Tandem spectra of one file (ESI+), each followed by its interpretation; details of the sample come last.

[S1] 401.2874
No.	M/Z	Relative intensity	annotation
1	70.066	51	C4H8N+
2	72.081	12	C4H10N+
3	86.097	22	C5H12N+
4	112.087	14	C5H10N3+
5	116.071	25	C5H10NO2+
6	157.109	13	C6H13N4O+
7	225.171	25	C11H21N4O+ (loss of C7H16N2O3)
8	229.155	13	C11H21N2O3+ (loss of C7H16N4O)
9	288.203	21	C12H26N5O3+ (loss of C6H11NO)
10	401.288	100	precursor
ID: Ion C18H37N6O4+, likely [M+H]+ of C18H36N6O4; structure open. Likely class: Polypeptides. (p = 0.95). tR 82 s.
Possible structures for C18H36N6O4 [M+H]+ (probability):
0.08 Arg-Ile-Ile, CCC(C)C(NC(=O)C(NC(=O)C(N)CCCN=C(N)N)C(C)CC)C(=O)O
0.04 Arg-Ile-Leu, CCC(C)C(NC(=O)C(N)CCCN=C(N)N)C(=O)NC(CC(C)C)C(=O)O
0.04 Arg-Leu-Ile, CCC(C)C(NC(=O)C(CC(C)C)NC(=O)C(N)CCCN=C(N)N)C(=O)O
0.84 not listed

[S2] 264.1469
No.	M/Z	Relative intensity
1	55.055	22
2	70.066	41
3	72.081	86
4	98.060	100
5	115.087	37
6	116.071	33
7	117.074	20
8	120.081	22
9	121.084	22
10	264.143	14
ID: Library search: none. No formula scored well. Fragments with one fitting formula: 120.081 C8H10N+, 116.071 C5H10NO2+, 115.087 C5H11N2O+, 98.060 C5H8NO+, 72.081 C4H10N+, 70.066 C4H8N+, 55.055 C4H7+. Possible markers: 120.081 (phenylalanine immonium), 70.066 (proline immonium). tR 141 s.

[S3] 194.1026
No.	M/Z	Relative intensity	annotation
1	71.050	20	C4H7O+ (loss of C3H9NO4)
2	87.044	5	C4H7O2+ (loss of C3H9NO3)
3	106.049	5
4	108.045	4
5	111.969	4
6	113.060	11	C6H9O2+ (loss of CH7NO3)
7	131.070	100	C6H11O3+ (loss of CH5NO2)
8	148.076	13
9	166.087	5
10	170.973	7
ID: Tentatively 2-Isopropylmalic acid, CC(C)C(O)(CC(=O)O)C(=O)O or a related isomer (C7H12O5, [M+NH4]+). (p = 0.55). tR 132 s.
Possible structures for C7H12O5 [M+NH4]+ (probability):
0.33 2-Isopropylmalic acid, CC(C)C(O)(CC(=O)O)C(=O)O
0.67 not listed

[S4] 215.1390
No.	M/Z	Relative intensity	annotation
1	70.065	11	C4H8N+ (loss of C6H11NO3)
2	72.081	50	C4H10N+ (loss of C6H9NO3)
3	116.071	100	C5H10NO2+ (loss of C5H9NO)
4	215.139	12	precursor
ID: [M+H]+ of C10H18N2O3; probably Valylproline, CC(C)C(N)C(=O)N1CCCC1C(=O)O or a near isomer. Likely class: Carboxylic acids and derivatives. (p = 0.77). tR 67 s.
Possible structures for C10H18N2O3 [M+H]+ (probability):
0.77 Valylproline, CC(C)C(N)C(=O)N1CCCC1C(=O)O
0.23 not listed

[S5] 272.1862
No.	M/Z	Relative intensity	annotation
1	58.066	80
2	81.070	7	C6H9+ (loss of C8H17NO4)
3	84.081	6
4	113.964	7
5	123.117	23	C9H15+ (loss of C5H11NO4)
6	140.143	11
7	187.005	8
8	200.037	9
9	210.021	18
10	272.186	100	precursor
ID: Best ion formula, uncertain: C14H26NO4+. This spectrum alone may not be enough to confirm it. (p = 0.63). tR 137 s.

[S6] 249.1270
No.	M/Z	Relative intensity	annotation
1	55.055	5	C4H7+ (loss of C6H14N2O3S)
2	56.050	22	C3H6N+ (loss of C7H15NO3S)
3	61.011	5	C2H5S+ (loss of C8H16N2O3)
4	72.081	100	C4H10N+ (loss of C6H11NO3S)
5	86.097	4	C5H12N+ (loss of C5H9NO3S)
6	104.053	51	C4H10NS+ (loss of C6H11NO3)
7	133.032	5	C5H9O2S+ (loss of C5H12N2O)
8	150.059	26	C5H12NO2S+ (loss of C5H9NO)
9	201.124	6	C9H17N2O3+ (loss of CH4S)
10	249.127	10	precursor
ID: Tentatively met-val, CSCCC(N)C(=O)NC(C(=O)O)C(C)C or a related isomer (C10H20N2O3S, [M+H]+). Likely class: Carboxylic acids and derivatives. (p = 0.52). tR 64 s.
Possible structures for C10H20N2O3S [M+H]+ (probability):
0.11 met-val, CSCCC(N)C(=O)NC(C(=O)O)C(C)C
0.05 CSCCC(NC(=O)C(N)C(C)C)C(=O)O
0.84 not listed

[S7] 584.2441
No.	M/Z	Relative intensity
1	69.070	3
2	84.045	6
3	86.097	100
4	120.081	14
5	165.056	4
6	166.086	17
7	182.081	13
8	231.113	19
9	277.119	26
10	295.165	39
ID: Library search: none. No formula scored well. Fragments with one fitting formula: 120.081 C8H10N+, 86.097 C5H12N+, 84.045 C4H6NO+. Possible markers: 86.097 (leucine or isoleucine immonium). tR 87 s.

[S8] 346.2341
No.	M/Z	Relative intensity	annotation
1	72.081	6	C4H10N+
2	86.097	100	C5H12N+
3	136.076	8	C8H10NO+
4	137.079	6
5	199.181	52	C11H23N2O+ (loss of C5H9NO4)
6	201.123	3
7	215.139	4
8	227.176	18	C12H23N2O2+ (loss of C4H9NO3)
9	229.119	5	C10H17N2O4+ (loss of C6H15NO)
10	233.150	4
ID: Tentatively Leu-Leu-Thr, CC(C)CC(N)C(=O)NC(CC(C)C)C(=O)NC(C(=O)O)C(C)O or a related isomer (C16H31N3O5, [M+H]+). Likely class: Polypeptides. (p = 0.50). tR 86 s.

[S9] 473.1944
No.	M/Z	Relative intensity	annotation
1	70.066	5	C4H8N+
2	146.060	16	C9H8NO+
3	173.092	5	C7H13N2O3+
4	188.071	100	C11H10NO2+
5	205.097	32	C11H13N2O2+
ID: Best ion formula, uncertain: C24H29N2O8+. (p = 0.76). tR 99 s.

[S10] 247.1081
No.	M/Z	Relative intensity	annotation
1	56.050	29	C3H6N+ (loss of C10H9NO3)
2	61.011	7
3	70.066	13	C4H8N+ (loss of C9H7NO3)
4	86.097	26
5	104.053	67
6	116.071	100	C5H10NO2+ (loss of C8H5NO)
7	132.102	12
8	199.108	7
9	201.124	13
10	247.110	18	precursor
ID: Best ion formula, uncertain: C13H15N2O3+. This ion alone may not settle the call. (p = 0.63). tR 79 s.

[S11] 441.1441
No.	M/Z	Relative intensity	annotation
1	85.028	11	C4H5O2+
2	94.065	34	C6H8N+
3	108.044	47	C6H6NO+
4	118.065	11	C8H8N+
5	124.040	11	C6H6NO2+
6	124.087	59	C6H10N3+
7	204.044	89
8	213.124	12	C10H17N2O3+
9	254.103	18	C12H16NO5+ (loss of C6H9N3O2S)
10	441.144	100	precursor
ID: Likely Cc1cc(C)nc(NS(=O)(=O)c2ccc(NC3OC(CO)C(O)C(O)C3O)cc2)n1 (C18H24N4O7S, [M+H]+). Likely class: Benzene and substituted derivatives. (p = 0.72). tR 115 s.
Possible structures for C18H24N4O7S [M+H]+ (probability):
0.72 Cc1cc(C)nc(NS(=O)(=O)c2ccc(NC3OC(CO)C(O)C(O)C3O)cc2)n1
0.28 not listed

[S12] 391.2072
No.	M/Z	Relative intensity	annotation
1	86.097	29	C5H12N+
2	116.071	32	C5H10NO2+
3	149.024	56	C8H5O3+
4	150.059	38
5	196.145	29
6	197.128	18	C10H17N2O2+ (loss of C7H14O6)
7	230.139	76	C11H20NO4+ (loss of C6H11NO4)
8	307.165	100	C16H23N2O4+ (loss of CH8O4)
9	355.187	91	C17H27N2O6+ (loss of 2 H2O)
10	373.195	31
ID: Ion C17H31N2O8+, likely [M+H]+ of C17H30N2O8; structure open. Likely class: Carboxylic acids and derivatives. This scan alone may not settle the call. (p = 0.88). tR 108 s.
Possible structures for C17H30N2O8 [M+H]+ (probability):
0.12 CC(C)CC(NCC(=O)C(O)C(O)C(O)CO)C(=O)N1CCCC1C(=O)O (in silico)
0.88 not listed

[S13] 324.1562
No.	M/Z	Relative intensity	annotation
1	74.060	10	C3H8NO+
2	101.071	7	C4H9N2O+
3	120.081	100	C8H10N+
4	177.102	63	C10H13N2O+ (loss of C5H9NO4)
5	205.098	8	C11H13N2O2+ (loss of C4H9NO3)
6	207.113	26	C11H15N2O2+ (loss of C4H7NO3)
7	221.129	48	C12H17N2O2+ (loss of C3H5NO3)
8	223.108	5	C11H15N2O3+ (loss of C4H7NO2)
9	249.124	15	C13H17N2O3+ (loss of C2H5NO2)
10	306.145	13	C15H20N3O4+ (loss of H2O)
ID: Tentatively Gly-Phe-Thr, CC(O)C(NC(=O)C(Cc1ccccc1)NC(=O)CN)C(=O)O or a related isomer (C15H21N3O5, [M+H]+). (p = 0.58). tR 78 s.
Possible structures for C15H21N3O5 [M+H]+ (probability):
0.58 Gly-Phe-Thr, CC(O)C(NC(=O)C(Cc1ccccc1)NC(=O)CN)C(=O)O
0.05 Phe-Gly-Thr, CC(O)C(NC(=O)CNC(=O)C(N)Cc1ccccc1)C(=O)O
0.37 not listed

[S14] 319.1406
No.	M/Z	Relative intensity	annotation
1	130.065	45	C9H8N+ (loss of C6H11N3O4)
2	146.060	16	C9H8NO+ (loss of C6H11N3O3)
3	159.113	26	C7H15N2O2+ (loss of C8H4N2O2)
4	160.117	23
5	188.071	100	C11H10NO2+ (loss of C4H9N3O2)
6	205.097	21	C11H13N2O2+ (loss of C4H6N2O2)
7	243.077	24	C13H11N2O3+ (loss of C2H8N2O)
8	260.104	14	C13H14N3O3+ (loss of C2H5NO)
9	285.087	36
10	302.114	38	C15H16N3O4+ (loss of NH3)
ID: [M+H]+ of C15H18N4O4; probably Asn-Trp, NC(=O)CC(N)C(=O)NC(Cc1c[nH]c2ccccc12)C(=O)O or a near isomer. Likely class: Carboxylic acids and derivatives. (p = 0.72). tR 113 s.
Possible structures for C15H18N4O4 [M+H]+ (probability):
0.72 Asn-Trp, NC(=O)CC(N)C(=O)NC(Cc1c[nH]c2ccccc12)C(=O)O
0.28 not listed

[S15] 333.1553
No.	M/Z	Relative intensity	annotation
1	83.061	37	C4H7N2+
2	84.045	19	C4H6NO+
3	130.065	42	C9H8N+
4	132.081	33	C9H10N+
5	188.071	57	C11H10NO2+ (loss of C5H11N3O2)
6	205.097	22	C11H13N2O2+ (loss of C5H8N2O2)
7	216.113	22	C12H14N3O+ (loss of C4H7NO3)
8	270.124	35	C15H16N3O2+ (loss of CH5NO2)
9	315.145	100	C16H19N4O3+ (loss of H2O)
10	316.130	36	C16H18N3O4+ (loss of NH3)
ID: Tentatively Glutaminyl-tryptophan, NC(=O)CCC(N)C(=O)NC(Cc1c[nH]c2ccccc12)C(=O)O or a related isomer (C16H20N4O4, [M+H]+). Likely class: Carboxylic acids and derivatives. (p = 0.63). tR 122 s.
Possible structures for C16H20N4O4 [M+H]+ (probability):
0.63 Glutaminyl-tryptophan, NC(=O)CCC(N)C(=O)NC(Cc1c[nH]c2ccccc12)C(=O)O
0.04 NC(=O)C(N)CCC(=O)NC(Cc1c[nH]c2ccccc12)C(=O)O
0.33 not listed

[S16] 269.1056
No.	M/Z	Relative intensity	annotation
1	61.011	7	C2H5S+
2	85.029	32	C4H5O2+ (loss of C6H16O4S)
3	89.042	100	C4H9S+ (loss of C6H12O6)
4	97.028	4	C5H5O2+ (loss of C5H16O4S)
5	107.053	33	C4H11OS+ (loss of C6H10O5)
6	109.028	4	C6H5O2+ (loss of C4H16O4S)
7	110.071	7
8	127.039	8	C6H7O3+ (loss of C4H14O3S)
9	136.062	7
10	145.050	3
ID: Ion C10H21O6S+, likely [M+H]+ of C10H20O6S; structure open. (p = 0.75). tR 102 s.
Possible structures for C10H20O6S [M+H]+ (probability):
0.13 2-(hydroxymethyl)-6-(4-sulfanylbutoxy)oxane-3,4,5-triol, OCC1OC(OCCCCS)C(O)C(O)C1O
0.87 not listed

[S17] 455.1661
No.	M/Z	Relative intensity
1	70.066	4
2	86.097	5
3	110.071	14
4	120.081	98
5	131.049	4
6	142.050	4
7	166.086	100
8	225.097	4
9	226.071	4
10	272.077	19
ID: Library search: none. Tentative formulas, best first: C20H27N2O10+ (93% of fragment height). Under C20H27N2O10+: fragment formulas: 272.077 C11H14NO7+, 226.071 C10H12NO5+, 225.097 C8H17O7+, 166.086 C9H12NO2+, 142.050 C6H8NO3+, 120.081 C8H10N+, 86.097 C5H12N+, 70.066 C4H8N+. tR 70 s.

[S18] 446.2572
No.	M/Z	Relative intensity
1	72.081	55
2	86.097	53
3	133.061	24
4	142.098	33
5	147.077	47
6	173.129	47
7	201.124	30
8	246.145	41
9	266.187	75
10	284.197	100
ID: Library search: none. No formula scored well. Fragments with one fitting formula: 173.129 C8H17N2O2+, 147.077 C5H11N2O3+, 142.098 C6H12N3O+, 86.097 C5H12N+, 72.081 C4H10N+. Possible markers: 86.097 (leucine or isoleucine immonium). tR 78 s.

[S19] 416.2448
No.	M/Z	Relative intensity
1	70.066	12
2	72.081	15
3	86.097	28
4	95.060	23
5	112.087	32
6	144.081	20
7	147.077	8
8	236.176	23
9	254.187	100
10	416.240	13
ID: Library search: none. No formula scored well. Fragments with one fitting formula: 147.077 C5H11N2O3+, 144.081 C10H10N+, 112.087 C5H10N3+, 95.060 C5H7N2+, 86.097 C5H12N+, 72.081 C4H10N+, 70.066 C4H8N+. Possible markers: 86.097 (leucine or isoleucine immonium). tR 92 s.

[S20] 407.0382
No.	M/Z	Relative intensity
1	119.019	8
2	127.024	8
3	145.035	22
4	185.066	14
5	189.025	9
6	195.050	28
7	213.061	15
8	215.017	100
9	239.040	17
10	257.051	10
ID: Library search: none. Tentative formulas, best first: C11H18N2NaO9P2+ (85% of fragment height). The first would be C11H18N2O9P2 as [M+Na]+. tR 54 s.

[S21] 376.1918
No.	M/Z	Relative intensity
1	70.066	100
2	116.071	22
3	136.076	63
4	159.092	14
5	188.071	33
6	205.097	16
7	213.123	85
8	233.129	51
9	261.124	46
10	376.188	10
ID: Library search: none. No formula scored well. Fragments with one fitting formula: 159.092 C10H11N2+, 136.076 C8H10NO+, 116.071 C5H10NO2+, 70.066 C4H8N+. Possible markers: 136.076 (tyrosine immonium), 70.066 (proline immonium). tR 115 s.

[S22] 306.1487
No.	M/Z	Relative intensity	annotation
1	56.050	4
2	70.066	5	C4H8N+
3	72.081	15	C4H10N+
4	104.053	7	C4H10NS+
5	113.071	100	C5H9N2O+ (loss of C7H15NO3S)
6	118.086	8	C5H12NO2+ (loss of C7H12N2O2S)
7	133.061	7	C4H9N2O3+ (loss of C8H15NOS)
8	159.092	4	C10H11N2+ (loss of C2H13NO4S)
9	161.075	40	C6H13N2OS+ (loss of C6H11NO3)
10	189.069	15	C7H13N2O2S+ (loss of C5H11NO2)
ID: Tentatively Gly-Met-Val, CSCCC(NC(=O)CN)C(=O)NC(C(=O)O)C(C)C or a related isomer (C12H23N3O4S, [M+H]+). Likely class: Carboxylic acids and derivatives. (p = 0.54). tR 82 s.
Possible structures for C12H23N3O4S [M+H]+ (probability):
0.54 Gly-Met-Val, CSCCC(NC(=O)CN)C(=O)NC(C(=O)O)C(C)C
0.46 not listed

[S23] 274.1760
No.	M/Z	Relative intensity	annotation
1	86.097	97	C5H12N+ (loss of C7H12N2O4)
2	157.134	100	C8H17N2O+ (loss of C4H7NO3)
3	161.092	5	C6H13N2O3+ (loss of C6H11NO)
4	185.129	33	C9H17N2O2+ (loss of C3H7NO2)
5	203.139	5	C9H19N2O3+ (loss of C3H5NO)
ID: Ion C12H24N3O4+, likely [M+H]+ of C12H23N3O4; structure open. Likely class: Polypeptides. (p = 0.99). tR 61 s.
Possible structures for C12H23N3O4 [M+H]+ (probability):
0.13 Ile-Ala-Ala, CCC(C)C(N)C(=O)NC(C)C(=O)NC(C)C(=O)O
0.07 Leu-Ala-Ala, CC(C)CC(N)C(=O)NC(C)C(=O)NC(C)C(=O)O
0.05 Ala-Ile-Ala, CCC(C)C(NC(=O)C(C)N)C(=O)NC(C)C(=O)O
0.03 Ala-Leu-Ala, CC(C)CC(NC(=O)C(C)N)C(=O)NC(C)C(=O)O
0.72 not listed

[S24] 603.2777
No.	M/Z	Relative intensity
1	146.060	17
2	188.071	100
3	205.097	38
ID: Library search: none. Tentative formulas, best first: C27H43N2O13+ (96% of fragment height). tR 99 s.

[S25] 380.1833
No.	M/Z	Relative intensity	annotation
1	72.081	51	C4H10N+
2	120.081	100	C8H10N+
3	189.073	4
4	219.150	53	C13H19N2O+ (loss of C5H7NO5)
5	247.145	16	C14H19N2O2+ (loss of C4H7NO4)
6	281.114	14	C13H17N2O5+ (loss of C5H9NO)
ID: Tentatively Val-Phe-Asp, CC(C)C(N)C(=O)NC(Cc1ccccc1)C(=O)NC(CC(=O)O)C(=O)O or a related isomer (C18H25N3O6, [M+H]+). Likely class: Polypeptides. (p = 0.63). tR 97 s.
Possible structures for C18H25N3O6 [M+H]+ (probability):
0.63 Val-Phe-Asp, CC(C)C(N)C(=O)NC(Cc1ccccc1)C(=O)NC(CC(=O)O)C(=O)O
0.37 not listed

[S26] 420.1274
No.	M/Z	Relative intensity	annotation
1	70.065	6	C4H8N+
2	72.081	7	C4H10N+
3	86.097	21	C5H12N+
4	99.044	7	C5H7O2+
5	123.081	6	C8H11O+
6	147.076	12
7	165.091	7	C10H13O2+
8	187.087	6
9	223.134	13	C13H19O3+ (loss of C2H8KNO7)
10	420.127	100	precursor
ID: Tentatively CC(C)(COC1OC(CO)C(O)C(O)C1O)C(O)C(=O)NCCC(=O)O or a related isomer (C15H27NO10, [M+K]+). Likely class: Fatty Acyls. This ion alone may not settle the call. (p = 0.62). tR 85 s.

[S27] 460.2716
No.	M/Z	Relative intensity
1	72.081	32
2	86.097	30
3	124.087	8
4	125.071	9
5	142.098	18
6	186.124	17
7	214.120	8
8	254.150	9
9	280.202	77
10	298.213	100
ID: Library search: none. No formula scored well. Fragments with one fitting formula: 142.098 C6H12N3O+, 125.071 C6H9N2O+, 86.097 C5H12N+, 72.081 C4H10N+. Possible markers: 86.097 (leucine or isoleucine immonium). tR 107 s.

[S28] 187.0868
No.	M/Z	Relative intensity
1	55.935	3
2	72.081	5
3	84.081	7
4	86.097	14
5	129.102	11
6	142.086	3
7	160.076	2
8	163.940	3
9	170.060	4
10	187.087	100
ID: Composition C11H11N2O+; not identified further. This ion alone may not settle the call. tR 83 s.

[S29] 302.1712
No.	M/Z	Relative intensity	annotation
1	70.066	16	C4H8N+
2	72.081	16	C4H10N+
3	86.097	7	C5H12N+
4	116.071	100	C5H10NO2+ (loss of C8H14N2O3)
5	122.027	6
6	129.102	5	C6H13N2O+ (loss of C7H11NO4)
7	139.039	5	C7H7O3+ (loss of C6H17N3O2)
8	140.034	7	C6H6NO3+ (loss of C7H18N2O2)
9	159.113	52	C7H15N2O2+ (loss of C6H9NO3)
10	187.108	11	C8H15N2O3+ (loss of C5H9NO2)
ID: [M+H]+ of C13H23N3O5; probably Ser-Val-Pro, CC(C)C(NC(=O)C(N)CO)C(=O)N1CCCC1C(=O)O or a near isomer. Likely class: Carboxylic acids and derivatives. (p = 0.71). tR 64 s.
Possible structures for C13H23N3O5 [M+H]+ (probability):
0.71 Ser-Val-Pro, CC(C)C(NC(=O)C(N)CO)C(=O)N1CCCC1C(=O)O
0.29 not listed

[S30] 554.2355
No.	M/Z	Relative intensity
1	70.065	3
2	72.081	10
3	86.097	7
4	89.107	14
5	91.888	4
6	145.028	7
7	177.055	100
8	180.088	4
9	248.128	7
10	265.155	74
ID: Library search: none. Tentative formulas, best first: C26H40N3O6S2+ (91% of fragment height). Fragments with one fitting formula: 89.107 C4H13N2+, 86.097 C5H12N+, 72.081 C4H10N+. tR 87 s.

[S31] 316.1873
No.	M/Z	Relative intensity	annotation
1	70.066	12	C4H8N+
2	86.097	20	C5H12N+
3	87.056	4
4	102.092	5	C5H12NO+
5	116.071	100	C5H10NO2+
6	130.065	9	C9H8N+ (loss of C5H18N2O5)
7	173.129	60	C8H17N2O2+ (loss of C6H9NO3)
8	188.071	13	C11H10NO2+ (loss of C3H16N2O3)
9	201.124	11	C9H17N2O3+ (loss of C5H9NO2)
10	270.124	6
ID: Ion C14H26N3O5+, likely [M+H]+ of C14H25N3O5; structure open. Likely class: Carboxylic acids and derivatives. (p = 0.98). tR 136 s.
Possible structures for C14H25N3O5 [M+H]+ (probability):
0.22 Ser-Ile-Pro, CCC(C)C(NC(=O)C(N)CO)C(=O)N1CCCC1C(=O)O
0.17 Ser-Leu-Pro, CC(C)CC(NC(=O)C(N)CO)C(=O)N1CCCC1C(=O)O
0.61 not listed

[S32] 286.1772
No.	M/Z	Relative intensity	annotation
1	70.066	28	C4H8N+
2	72.081	9	C4H10N+
3	86.097	28	C5H12N+
4	112.051	8	C4H6N3O+ (loss of C9H18O3)
5	116.071	100	C5H10NO2+ (loss of C8H14N2O2)
6	127.087	15	C6H11N2O+ (loss of C7H13NO3)
7	143.118	17	C7H15N2O+ (loss of C6H9NO3)
8	154.061	12	C6H8N3O2+ (loss of C7H16O2)
9	171.113	9	C8H15N2O2+ (loss of C5H9NO2)
10	173.092	57	C7H13N2O3+ (loss of C6H11NO)
ID: Best ion formula, uncertain: C13H24N3O4+. This scan alone may not settle the call. (p = 0.73). tR 81 s.
Possible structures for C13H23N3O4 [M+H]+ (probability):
0.32 Ala-Val-Pro, CC(N)C(=O)NC(C(=O)N1CCCC1C(=O)O)C(C)C
0.03 Val-Ala-Pro, CC(NC(=O)C(N)C(C)C)C(=O)N1CCCC1C(=O)O
0.65 not listed

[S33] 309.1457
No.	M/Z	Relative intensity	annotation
1	84.081	20	C5H10N+
2	129.102	4	C6H13N2O+ (loss of C9H8O4)
3	130.086	26	C6H12NO2+ (loss of C9H9NO3)
4	132.081	3
5	145.028	4
6	147.113	53	C6H15N2O2+ (loss of C9H6O3)
7	163.039	100	C9H7O3+ (loss of C6H14N2O2)
8	192.102	11	C11H14NO2+ (loss of C4H7NO3)
9	246.113	4	C14H16NO3+ (loss of CH5NO2)
10	309.146	13	precursor
ID: Tentatively Caffeoyl lysine, NC(CCCCNC(=O)C=Cc1ccc(O)c(O)c1)C(=O)O (C15H20N2O5, [M+H]+). (p = 0.53). tR 120 s.
Possible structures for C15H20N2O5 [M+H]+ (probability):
0.53 Caffeoyl lysine, NC(CCCCNC(=O)C=Cc1ccc(O)c(O)c1)C(=O)O
0.08 NCCCCC(NC(=O)C=Cc1ccc(O)c(O)c1)C(=O)O (in silico)
0.39 not listed

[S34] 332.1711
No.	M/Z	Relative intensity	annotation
1	85.029	100	C4H5O2+
2	86.097	15
3	97.028	25	C5H5O2+
4	107.049	47	C7H7O+
5	127.039	33	C6H7O3+
6	135.080	35	C9H11O+ (loss of C6H15NO6)
7	145.050	47	C6H9O4+ (loss of C9H17NO3)
8	180.087	14	C6H14NO5+ (loss of C9H12O2)
9	219.102	26	C13H15O3+ (loss of C2H11NO4)
10	261.112	15	C15H17O4+ (loss of H9NO3)
ID: Tentatively OCCCc1ccc(OC2OC(CO)C(O)C(O)C2O)cc1 or a related isomer (C15H22O7, [M+NH4]+). (p = 0.52). tR 145 s.
Possible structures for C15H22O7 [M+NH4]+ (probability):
0.12 OCCCc1ccc(OC2OC(CO)C(O)C(O)C2O)cc1
0.04 OCC1OC(OCCCc2ccc(O)cc2)C(O)C(O)C1O
0.84 not listed

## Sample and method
Mass spectrometer: Q Exactive
Extract: methanol-water 1:1
Material: Tomato
Method: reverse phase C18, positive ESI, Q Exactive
Title: Burger ingredients common human diet
MassIVE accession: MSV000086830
